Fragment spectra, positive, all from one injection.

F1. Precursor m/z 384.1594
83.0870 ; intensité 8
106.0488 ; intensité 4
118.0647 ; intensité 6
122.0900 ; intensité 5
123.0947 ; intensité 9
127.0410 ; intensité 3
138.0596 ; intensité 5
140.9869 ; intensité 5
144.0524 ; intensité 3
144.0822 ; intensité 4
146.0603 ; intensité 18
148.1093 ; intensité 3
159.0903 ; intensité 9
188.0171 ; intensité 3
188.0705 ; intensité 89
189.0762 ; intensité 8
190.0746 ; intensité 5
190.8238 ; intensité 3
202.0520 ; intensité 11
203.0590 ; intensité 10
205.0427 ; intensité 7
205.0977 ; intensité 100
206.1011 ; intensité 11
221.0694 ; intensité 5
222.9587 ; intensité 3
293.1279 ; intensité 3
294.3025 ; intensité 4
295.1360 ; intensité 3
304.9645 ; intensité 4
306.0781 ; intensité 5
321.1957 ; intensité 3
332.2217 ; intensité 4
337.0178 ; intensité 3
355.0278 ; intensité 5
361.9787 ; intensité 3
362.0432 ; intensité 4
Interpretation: Tentative composition C20H22N3O5+. This scan alone may not settle the call. (p = 0.64). Retention 0.9 min.
Assigned peaks: 83.0870 C6H11+; 118.0647 C8H8N+; 144.0822 C10H10N+; 146.0603 C9H8NO+; 188.0705 C11H10NO2+; 202.0520 C11H8NO3+; 205.0977 C11H13N2O2+; 306.0781 C18H12NO4+

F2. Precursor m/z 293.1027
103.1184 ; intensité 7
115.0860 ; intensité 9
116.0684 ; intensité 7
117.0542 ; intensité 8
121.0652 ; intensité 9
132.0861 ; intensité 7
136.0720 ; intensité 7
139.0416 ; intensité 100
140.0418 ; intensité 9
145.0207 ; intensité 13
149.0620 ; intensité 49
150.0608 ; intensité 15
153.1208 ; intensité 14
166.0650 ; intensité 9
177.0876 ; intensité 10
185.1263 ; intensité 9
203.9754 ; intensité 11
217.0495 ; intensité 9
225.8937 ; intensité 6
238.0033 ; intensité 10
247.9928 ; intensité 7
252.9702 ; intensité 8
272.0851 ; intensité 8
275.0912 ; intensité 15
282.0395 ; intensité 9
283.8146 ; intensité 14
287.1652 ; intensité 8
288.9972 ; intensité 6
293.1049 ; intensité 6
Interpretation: Composition C15H17O6+; not identified further. This scan alone may not settle the call. Some main peaks are unassigned, so the spectrum may be mixed. Retention 2.0 min.

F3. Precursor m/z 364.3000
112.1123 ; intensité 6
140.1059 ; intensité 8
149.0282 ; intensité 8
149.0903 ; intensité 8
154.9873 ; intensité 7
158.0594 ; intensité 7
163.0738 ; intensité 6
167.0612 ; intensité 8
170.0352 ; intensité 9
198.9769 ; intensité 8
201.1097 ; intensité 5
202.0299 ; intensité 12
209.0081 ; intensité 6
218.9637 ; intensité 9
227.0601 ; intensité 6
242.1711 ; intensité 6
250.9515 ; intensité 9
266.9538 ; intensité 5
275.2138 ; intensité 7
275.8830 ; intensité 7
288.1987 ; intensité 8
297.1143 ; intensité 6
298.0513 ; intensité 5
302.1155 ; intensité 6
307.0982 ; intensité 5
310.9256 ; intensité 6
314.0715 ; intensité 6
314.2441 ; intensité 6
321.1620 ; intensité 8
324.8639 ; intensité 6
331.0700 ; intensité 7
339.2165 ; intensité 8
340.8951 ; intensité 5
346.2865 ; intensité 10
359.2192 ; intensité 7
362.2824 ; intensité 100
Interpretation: Fragments with one fitting formula: 112.1123 C7H14N+. Formula candidates: C21H38N3O2+ (42% of fragment height). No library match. Retention 3.4 min.

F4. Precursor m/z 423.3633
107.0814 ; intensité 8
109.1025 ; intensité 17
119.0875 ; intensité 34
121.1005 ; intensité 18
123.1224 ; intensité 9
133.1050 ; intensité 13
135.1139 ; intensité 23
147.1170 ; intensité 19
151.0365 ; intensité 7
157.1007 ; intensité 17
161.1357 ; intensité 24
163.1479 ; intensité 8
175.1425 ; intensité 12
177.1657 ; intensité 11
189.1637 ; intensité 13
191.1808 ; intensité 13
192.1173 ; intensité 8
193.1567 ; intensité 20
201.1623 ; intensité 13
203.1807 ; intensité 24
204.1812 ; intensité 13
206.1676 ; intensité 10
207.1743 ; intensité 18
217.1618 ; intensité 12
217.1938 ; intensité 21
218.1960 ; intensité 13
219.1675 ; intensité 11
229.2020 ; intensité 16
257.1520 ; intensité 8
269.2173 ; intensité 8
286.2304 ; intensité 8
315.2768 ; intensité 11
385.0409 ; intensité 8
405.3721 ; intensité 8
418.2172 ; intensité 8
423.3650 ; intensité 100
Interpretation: Tentative composition C30H47O+. Retention 4.6 min.

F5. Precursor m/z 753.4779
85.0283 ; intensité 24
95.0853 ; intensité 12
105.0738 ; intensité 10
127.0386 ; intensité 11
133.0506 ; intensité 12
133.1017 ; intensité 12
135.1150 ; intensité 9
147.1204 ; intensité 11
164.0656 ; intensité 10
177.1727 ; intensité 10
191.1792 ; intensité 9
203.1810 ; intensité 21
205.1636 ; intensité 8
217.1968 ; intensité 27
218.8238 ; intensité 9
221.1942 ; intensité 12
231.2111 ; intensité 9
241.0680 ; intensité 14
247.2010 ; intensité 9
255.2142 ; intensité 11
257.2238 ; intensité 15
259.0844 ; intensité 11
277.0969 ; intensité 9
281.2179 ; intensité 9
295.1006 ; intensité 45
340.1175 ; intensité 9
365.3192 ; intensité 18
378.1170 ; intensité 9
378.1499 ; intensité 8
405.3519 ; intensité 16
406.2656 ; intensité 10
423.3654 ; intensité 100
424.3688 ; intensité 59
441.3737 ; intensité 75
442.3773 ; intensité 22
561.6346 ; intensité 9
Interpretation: Tentative composition C41H69O12+. (p = 0.79). Retention 4.6 min.
Assigned peaks: 85.0283 C4H5O2+; 95.0853 C7H11+; 127.0386 C6H7O3+; 133.0506 C5H9O4+; 133.1017 C10H13+; 191.1792 C14H23+; 203.1810 C15H23+; 217.1968 C16H25+; 231.2111 C17H27+; 255.2142 C19H27+; 259.0844 C11H15O7+; 295.1006 C18H15O4+; 365.3192 C27H41+; 405.3519 C30H45+; 423.3654 C30H47O+; 441.3737 C30H49O2+

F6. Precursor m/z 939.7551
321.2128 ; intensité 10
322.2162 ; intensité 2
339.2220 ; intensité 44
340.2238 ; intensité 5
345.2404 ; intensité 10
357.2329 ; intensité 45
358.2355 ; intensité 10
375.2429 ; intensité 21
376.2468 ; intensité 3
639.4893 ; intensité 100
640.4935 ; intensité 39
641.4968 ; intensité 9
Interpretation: Tentative composition C60H100NaO6+. This ion alone may not settle the call. Some main peaks are unassigned, so the spectrum may be mixed. Retention 6.3 min.

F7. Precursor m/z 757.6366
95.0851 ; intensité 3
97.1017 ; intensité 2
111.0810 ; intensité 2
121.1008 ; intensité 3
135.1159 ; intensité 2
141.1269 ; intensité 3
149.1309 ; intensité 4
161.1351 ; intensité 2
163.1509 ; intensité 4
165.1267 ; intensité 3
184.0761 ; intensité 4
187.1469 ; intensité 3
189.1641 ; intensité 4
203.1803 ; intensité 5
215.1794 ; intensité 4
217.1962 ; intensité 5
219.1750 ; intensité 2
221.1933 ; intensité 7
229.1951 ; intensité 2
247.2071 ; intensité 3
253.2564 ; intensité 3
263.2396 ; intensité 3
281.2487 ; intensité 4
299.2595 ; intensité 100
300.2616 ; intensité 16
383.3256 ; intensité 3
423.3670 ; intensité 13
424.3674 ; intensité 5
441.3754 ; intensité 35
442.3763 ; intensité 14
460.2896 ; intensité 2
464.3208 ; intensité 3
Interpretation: Tentative composition C48H85O6+. (p = 0.59). Retention 6.5 min.
Assigned peaks: 189.1641 C14H21+; 203.1803 C15H23+; 217.1962 C16H25+; 221.1933 C15H25O+; 281.2487 C18H33O2+; 299.2595 C18H35O3+; 423.3670 C30H47O+; 441.3754 C30H49O2+

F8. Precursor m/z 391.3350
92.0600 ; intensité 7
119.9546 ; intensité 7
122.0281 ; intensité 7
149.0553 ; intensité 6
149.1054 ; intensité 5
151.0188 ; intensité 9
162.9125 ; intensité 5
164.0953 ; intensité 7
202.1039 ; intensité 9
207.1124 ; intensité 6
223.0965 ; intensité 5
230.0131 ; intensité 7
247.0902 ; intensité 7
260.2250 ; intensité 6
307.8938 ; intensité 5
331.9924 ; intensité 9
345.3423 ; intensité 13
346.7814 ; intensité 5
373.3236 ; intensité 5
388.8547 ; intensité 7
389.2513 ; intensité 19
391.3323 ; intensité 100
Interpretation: Tentative composition C27H44Na+. This ion alone may not settle the call. Retention 8.0 min.

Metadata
Organism or sample type: Homo sapiens
Acquired on: impact
This injection: material: feces; clinical group: healthy; method: C18 reverse phase, ESI positive, Maxis Impact HD; extract: ethanol-water (9:1); time: day 2
Study: Malawi Legume Study
